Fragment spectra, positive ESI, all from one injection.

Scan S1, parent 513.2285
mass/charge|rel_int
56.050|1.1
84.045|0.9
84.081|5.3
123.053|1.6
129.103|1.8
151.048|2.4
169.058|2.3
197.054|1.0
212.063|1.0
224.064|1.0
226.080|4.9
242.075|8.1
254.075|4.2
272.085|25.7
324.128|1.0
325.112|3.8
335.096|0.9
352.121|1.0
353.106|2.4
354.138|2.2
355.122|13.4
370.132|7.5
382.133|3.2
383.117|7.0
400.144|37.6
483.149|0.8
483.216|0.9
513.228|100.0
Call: Ion C19H34N6NaO9+, likely [M+Na]+ of C19H34N6O9; structure open. Another ion of the same compound would help confirm this. Retention 1.0 min.
Assigned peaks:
  513.228 = precursor
  400.144 = C13H23N5NaO8+ loss of C6H11NO
  383.117 = C13H20N4NaO8+ loss of C6H14N2O
  382.133 = C13H21N5NaO7+ loss of C6H13NO2
  354.138 = C12H21N5NaO6+ loss of C7H13NO3
  169.058 = C5H10N2NaO3+
  151.048 = C5H8N2NaO2+
  129.103 = C6H13N2O+
  123.053 = C4H8N2NaO+
  84.081 = C5H10N+

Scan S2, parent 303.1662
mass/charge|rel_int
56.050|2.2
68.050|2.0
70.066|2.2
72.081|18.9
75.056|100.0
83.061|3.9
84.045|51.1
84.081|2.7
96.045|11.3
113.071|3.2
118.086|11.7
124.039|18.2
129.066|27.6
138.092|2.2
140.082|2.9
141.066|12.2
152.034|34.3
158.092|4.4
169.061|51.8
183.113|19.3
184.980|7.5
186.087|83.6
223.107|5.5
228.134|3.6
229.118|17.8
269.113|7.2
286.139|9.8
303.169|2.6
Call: [M+H]+ of C12H22N4O5; a weak lead is Gly-Gln-Val, CC(C)C(NC(=O)C(CCC(N)=O)NC(=O)CN)C(=O)O or something close to it. Retention 0.5 min.
Chance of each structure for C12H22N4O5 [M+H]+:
  Gly-Gln-Val, CC(C)C(NC(=O)C(CCC(N)=O)NC(=O)CN)C(=O)O 57%
  something else 43%
Assigned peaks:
  303.169 = precursor
  229.118 = C10H17N2O4+ loss of C2H6N2O
  223.107 = C11H15N2O3+ loss of CH8N2O2
  186.087 = C7H12N3O3+ loss of C5H11NO2
  183.113 = C9H15N2O2+ loss of C3H8N2O3
  169.061 = C7H9N2O3+ loss of C5H14N2O2
  158.092 = C6H12N3O2+ loss of C6H11NO3
  152.034 = C7H6NO3+ loss of C5H17N3O2
  141.066 = C6H9N2O2+ loss of C6H14N2O3
  129.066 = C5H9N2O2+ loss of C7H14N2O3
  124.039 = C6H6NO2+ loss of C6H17N3O3
  118.086 = C5H12NO2+ loss of C7H11N3O3
  96.045 = C5H6NO+
  84.045 = C4H6NO+
  75.056 = C2H7N2O+
  72.081 = C4H10N+

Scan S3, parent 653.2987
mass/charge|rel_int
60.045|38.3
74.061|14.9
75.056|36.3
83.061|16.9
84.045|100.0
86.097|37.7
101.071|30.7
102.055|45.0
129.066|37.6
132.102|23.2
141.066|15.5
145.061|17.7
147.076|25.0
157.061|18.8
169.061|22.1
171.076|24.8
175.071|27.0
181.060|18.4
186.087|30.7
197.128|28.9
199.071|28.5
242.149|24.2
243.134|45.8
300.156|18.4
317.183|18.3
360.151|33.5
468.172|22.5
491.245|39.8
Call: Neutral losses: C6H10O5 to 491.245. By mass alone: 171.076 C7H11N2O3+, 169.061 C7H9N2O3+, 157.061 C6H9N2O3+, 147.076 C5H11N2O3+, 145.061 C5H9N2O3+, 141.066 C6H9N2O2+, 129.066 C5H9N2O2+, 102.055 C4H8NO2+, 101.071 C4H9N2O+, 86.097 C5H12N+, 84.045 C4H6NO+, 83.061 C4H7N2+, 75.056 C2H7N2O+, 74.061 C3H8NO+, 60.045 C2H6NO+. Possible markers: 86.097 (leucine or isoleucine immonium), 84.045 (glutamate or glutamine fragment). Retention 1.6 min.

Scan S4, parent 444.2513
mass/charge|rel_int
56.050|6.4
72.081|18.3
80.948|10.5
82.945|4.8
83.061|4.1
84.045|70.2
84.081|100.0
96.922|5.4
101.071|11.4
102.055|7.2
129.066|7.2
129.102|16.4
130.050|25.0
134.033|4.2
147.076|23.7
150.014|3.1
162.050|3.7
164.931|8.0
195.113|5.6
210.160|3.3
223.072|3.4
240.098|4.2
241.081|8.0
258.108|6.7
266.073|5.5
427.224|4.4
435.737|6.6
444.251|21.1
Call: By mass alone: 147.076 C5H11N2O3+, 130.050 C5H8NO3+, 129.066 C5H9N2O2+, 102.055 C4H8NO2+, 101.071 C4H9N2O+, 84.081 C5H10N+, 84.045 C4H6NO+, 72.081 C4H10N+, 56.050 C3H6N+. Possible markers: 84.081 (lysine or pipecolate immonium), 84.045 (glutamate or glutamine fragment). Formula candidates: C24H34N3O5+, score 0.13. Retention 0.4 min.

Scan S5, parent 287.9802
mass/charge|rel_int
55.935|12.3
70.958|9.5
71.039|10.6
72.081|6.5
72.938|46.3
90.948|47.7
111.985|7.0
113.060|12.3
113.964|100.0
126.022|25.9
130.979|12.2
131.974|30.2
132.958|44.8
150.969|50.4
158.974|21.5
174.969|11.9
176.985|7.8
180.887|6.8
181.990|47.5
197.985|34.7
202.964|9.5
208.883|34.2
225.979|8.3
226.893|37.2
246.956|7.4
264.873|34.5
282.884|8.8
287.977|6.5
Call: Likely inorganic or metal-containing ion. Retention 1.0 min.

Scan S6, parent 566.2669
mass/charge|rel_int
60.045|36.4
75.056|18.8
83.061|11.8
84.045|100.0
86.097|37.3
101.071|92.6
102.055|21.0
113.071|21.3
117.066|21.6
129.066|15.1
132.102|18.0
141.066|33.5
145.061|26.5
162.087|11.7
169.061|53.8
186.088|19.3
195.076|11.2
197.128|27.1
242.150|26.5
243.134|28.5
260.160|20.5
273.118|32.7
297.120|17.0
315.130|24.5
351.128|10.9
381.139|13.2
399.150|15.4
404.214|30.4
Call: Neutral losses: C6H10O5 to 404.214. By mass alone: 169.061 C7H9N2O3+, 145.061 C5H9N2O3+, 141.066 C6H9N2O2+, 129.066 C5H9N2O2+, 117.066 C4H9N2O2+, 113.071 C5H9N2O+, 102.055 C4H8NO2+, 101.071 C4H9N2O+, 86.097 C5H12N+, 84.045 C4H6NO+, 83.061 C4H7N2+, 75.056 C2H7N2O+, 60.045 C2H6NO+. Possible markers: 86.097 (leucine or isoleucine immonium), 84.045 (glutamate or glutamine fragment). Retention 1.6 min.

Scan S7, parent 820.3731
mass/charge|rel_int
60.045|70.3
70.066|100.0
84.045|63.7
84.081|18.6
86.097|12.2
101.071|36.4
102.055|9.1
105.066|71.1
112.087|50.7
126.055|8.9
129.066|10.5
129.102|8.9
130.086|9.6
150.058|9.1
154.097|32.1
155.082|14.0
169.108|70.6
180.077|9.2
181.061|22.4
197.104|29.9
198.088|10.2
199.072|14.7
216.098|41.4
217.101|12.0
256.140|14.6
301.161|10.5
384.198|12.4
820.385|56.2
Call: By mass alone: 169.108 C7H13N4O+, 154.097 C7H12N3O+, 129.066 C5H9N2O2+, 112.087 C5H10N3+, 105.066 C3H9N2O2+, 102.055 C4H8NO2+, 101.071 C4H9N2O+, 86.097 C5H12N+, 84.081 C5H10N+, 84.045 C4H6NO+, 70.066 C4H8N+, 60.045 C2H6NO+. Possible markers: 84.081 (lysine or pipecolate immonium), 84.045 (glutamate or glutamine fragment), 70.066 (proline immonium). Retention 0.6 min.

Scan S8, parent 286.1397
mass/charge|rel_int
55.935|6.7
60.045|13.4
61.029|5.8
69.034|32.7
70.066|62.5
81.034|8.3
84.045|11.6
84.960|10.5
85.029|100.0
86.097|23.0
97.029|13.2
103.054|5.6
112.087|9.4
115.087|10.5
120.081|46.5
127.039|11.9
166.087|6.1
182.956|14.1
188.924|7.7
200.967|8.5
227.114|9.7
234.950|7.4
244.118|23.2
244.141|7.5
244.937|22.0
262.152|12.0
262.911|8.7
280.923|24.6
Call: Ion formula probably C12H20N3O5+. Retention 1.6 min.
Assigned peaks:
  244.118 = C11H18NO5+ loss of CH2N2
  166.087 = C9H12NO2+ loss of C3H8N2O3
  127.039 = C6H7O3+ loss of C6H13N3O2
  120.081 = C8H10N+ loss of C4H10N2O5
  115.087 = C5H11N2O+ loss of C7H9NO4
  112.087 = C5H10N3+ loss of C7H10O5
  103.054 = C8H7+ loss of C4H13N3O5
  97.029 = C5H5O2+ loss of C7H15N3O3
  86.097 = C5H12N+
  85.029 = C4H5O2+
  84.045 = C4H6NO+
  81.034 = C5H5O+
  70.066 = C4H8N+
  69.034 = C4H5O+
  61.029 = C2H5O2+
  60.045 = C2H6NO+

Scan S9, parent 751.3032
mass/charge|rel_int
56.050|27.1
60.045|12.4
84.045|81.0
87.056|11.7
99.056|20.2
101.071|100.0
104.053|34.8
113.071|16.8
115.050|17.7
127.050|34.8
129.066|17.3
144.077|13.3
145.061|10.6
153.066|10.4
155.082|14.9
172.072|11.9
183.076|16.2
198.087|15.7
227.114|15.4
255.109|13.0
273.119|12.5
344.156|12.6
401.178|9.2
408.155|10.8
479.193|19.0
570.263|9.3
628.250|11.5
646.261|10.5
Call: By mass alone: 172.072 C6H10N3O3+, 145.061 C5H9N2O3+, 144.077 C5H10N3O2+, 129.066 C5H9N2O2+, 127.050 C5H7N2O2+, 115.050 C4H7N2O2+, 113.071 C5H9N2O+, 101.071 C4H9N2O+, 99.056 C4H7N2O+, 87.056 C3H7N2O+, 84.045 C4H6NO+, 60.045 C2H6NO+, 56.050 C3H6N+. Possible markers: 84.045 (glutamate or glutamine fragment). Retention 0.6 min.

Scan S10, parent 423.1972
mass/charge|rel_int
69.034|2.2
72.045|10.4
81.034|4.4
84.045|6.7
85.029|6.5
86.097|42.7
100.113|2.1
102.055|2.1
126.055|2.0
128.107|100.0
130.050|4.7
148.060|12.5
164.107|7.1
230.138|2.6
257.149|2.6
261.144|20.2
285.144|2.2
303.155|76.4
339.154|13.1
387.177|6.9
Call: [M+H]+ of C17H30N2O10; a weak lead is N-Fructosyl isoleucylglutamate, CCC(C)C(NCC1(O)OCC(O)C(O)C1O)C(=O)NC(CCC(=O)O)C(=O)O or something close to it. Retention 1.3 min.
Chance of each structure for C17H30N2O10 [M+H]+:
  N-Fructosyl isoleucylglutamate, CCC(C)C(NCC1(O)OCC(O)C(O)C1O)C(=O)NC(CCC(=O)O)C(=O)O 17%
  something else 83%
Assigned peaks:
  387.177 = C17H27N2O8+ loss of 2 H2O
  303.155 = C13H23N2O6+ loss of C4H8O4
  261.144 = C11H21N2O5+ loss of C6H10O5
  164.107 = C10H14NO+
  148.060 = C5H10NO4+
  130.050 = C5H8NO3+
  128.107 = C7H14NO+
  86.097 = C5H12N+
  85.029 = C4H5O2+
  84.045 = C4H6NO+
  81.034 = C5H5O+
  72.045 = C3H6NO+

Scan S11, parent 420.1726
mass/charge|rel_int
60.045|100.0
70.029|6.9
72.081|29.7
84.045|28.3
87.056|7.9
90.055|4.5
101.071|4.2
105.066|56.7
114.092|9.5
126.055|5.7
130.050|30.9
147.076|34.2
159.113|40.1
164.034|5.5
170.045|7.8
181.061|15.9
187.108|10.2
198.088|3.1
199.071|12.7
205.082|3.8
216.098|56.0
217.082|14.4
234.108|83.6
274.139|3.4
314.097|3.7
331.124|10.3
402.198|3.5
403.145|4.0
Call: Ion formula probably C15H26N5O9+. Retention 0.4 min.
Assigned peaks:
  331.124 = C12H19N4O7+ loss of C3H7NO2
  234.108 = C8H16N3O5+ loss of C7H10N2O4
  217.082 = C8H13N2O5+
  216.098 = C8H14N3O4+
  199.071 = C8H11N2O4+
  187.108 = C8H15N2O3+
  181.061 = C8H9N2O3+
  170.045 = C7H8NO4+
  164.034 = C8H6NO3+
  159.113 = C7H15N2O2+
  147.076 = C5H11N2O3+
  130.050 = C5H8NO3+
  126.055 = C6H8NO2+
  114.092 = C6H12NO+
  105.066 = C3H9N2O2+
  101.071 = C4H9N2O+
  90.055 = C3H8NO2+
  87.056 = C3H7N2O+
  84.045 = C4H6NO+
  72.081 = C4H10N+
  70.029 = C3H4NO+
  60.045 = C2H6NO+

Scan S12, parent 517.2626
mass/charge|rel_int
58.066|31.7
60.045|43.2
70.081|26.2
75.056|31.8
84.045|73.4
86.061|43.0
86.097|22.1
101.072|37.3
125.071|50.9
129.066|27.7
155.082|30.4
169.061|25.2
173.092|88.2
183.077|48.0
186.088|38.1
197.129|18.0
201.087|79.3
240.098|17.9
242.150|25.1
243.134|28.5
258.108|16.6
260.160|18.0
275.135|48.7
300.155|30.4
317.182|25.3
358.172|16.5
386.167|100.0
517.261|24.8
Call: By mass alone: 173.092 C7H13N2O3+, 169.061 C7H9N2O3+, 129.066 C5H9N2O2+, 101.072 C4H9N2O+, 86.097 C5H12N+, 86.061 C4H8NO+, 84.045 C4H6NO+, 75.056 C2H7N2O+, 60.045 C2H6NO+, 58.066 C3H8N+. Possible markers: 86.097 (leucine or isoleucine immonium), 84.045 (glutamate or glutamine fragment). Formula candidates: C21H37N6O9+, score 0.11. Retention 1.5 min.

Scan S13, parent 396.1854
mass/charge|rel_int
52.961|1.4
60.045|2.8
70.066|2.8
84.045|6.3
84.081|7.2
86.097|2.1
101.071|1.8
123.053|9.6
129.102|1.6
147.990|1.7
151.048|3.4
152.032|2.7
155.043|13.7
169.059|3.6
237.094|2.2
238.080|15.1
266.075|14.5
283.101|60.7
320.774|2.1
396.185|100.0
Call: Ion C15H27N5NaO6+, likely [M+Na]+ of C15H27N5O6; structure open. Class: Polypeptides. Retention 0.9 min.
Assigned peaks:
  396.185 = precursor
  283.101 = C9H16N4NaO5+ loss of C6H11NO
  266.075 = C9H13N3NaO5+ loss of C6H14N2O
  169.059 = C5H10N2NaO3+
  123.053 = C4H8N2NaO+
  84.081 = C5H10N+
  84.045 = C4H6NO+
  70.066 = C4H8N+
  60.045 = C2H6NO+

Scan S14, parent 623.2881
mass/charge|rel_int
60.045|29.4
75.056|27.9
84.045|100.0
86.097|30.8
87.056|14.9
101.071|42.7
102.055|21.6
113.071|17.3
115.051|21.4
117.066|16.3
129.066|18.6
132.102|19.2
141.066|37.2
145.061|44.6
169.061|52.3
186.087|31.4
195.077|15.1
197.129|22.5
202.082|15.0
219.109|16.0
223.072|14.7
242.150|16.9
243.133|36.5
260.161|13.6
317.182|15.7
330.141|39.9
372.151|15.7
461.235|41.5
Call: Neutral losses: C6H10O5 to 461.235. By mass alone: 169.061 C7H9N2O3+, 145.061 C5H9N2O3+, 141.066 C6H9N2O2+, 129.066 C5H9N2O2+, 117.066 C4H9N2O2+, 115.051 C4H7N2O2+, 113.071 C5H9N2O+, 102.055 C4H8NO2+, 101.071 C4H9N2O+, 87.056 C3H7N2O+, 86.097 C5H12N+, 84.045 C4H6NO+, 75.056 C2H7N2O+, 60.045 C2H6NO+. Possible markers: 86.097 (leucine or isoleucine immonium), 84.045 (glutamate or glutamine fragment). Retention 1.6 min.

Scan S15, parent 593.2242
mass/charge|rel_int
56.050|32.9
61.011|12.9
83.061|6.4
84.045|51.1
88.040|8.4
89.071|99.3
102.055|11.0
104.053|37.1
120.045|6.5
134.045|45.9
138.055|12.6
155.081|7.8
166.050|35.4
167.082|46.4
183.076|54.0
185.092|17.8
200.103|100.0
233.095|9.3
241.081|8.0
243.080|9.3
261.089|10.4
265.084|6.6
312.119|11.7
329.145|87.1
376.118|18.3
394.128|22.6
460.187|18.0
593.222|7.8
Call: By mass alone: 102.055 C4H8NO2+, 89.071 C3H9N2O+, 88.040 C3H6NO2+, 84.045 C4H6NO+, 83.061 C4H7N2+, 56.050 C3H6N+. Possible markers: 84.045 (glutamate or glutamine fragment). Retention 0.6 min.

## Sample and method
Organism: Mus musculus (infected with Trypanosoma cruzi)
Acquired on: Q Exactive
Study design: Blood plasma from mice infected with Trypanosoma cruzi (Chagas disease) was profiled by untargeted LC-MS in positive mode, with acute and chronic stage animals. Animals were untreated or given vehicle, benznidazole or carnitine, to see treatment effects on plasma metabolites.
This injection: latitude and longitude as deposited: 35.19 N, 97.44 W; health: acute Chagas disease; extract: methanol (100%); treatment: vehicle; method: polar C18, positive mode, Q Exactive; material: blood plasma
Project: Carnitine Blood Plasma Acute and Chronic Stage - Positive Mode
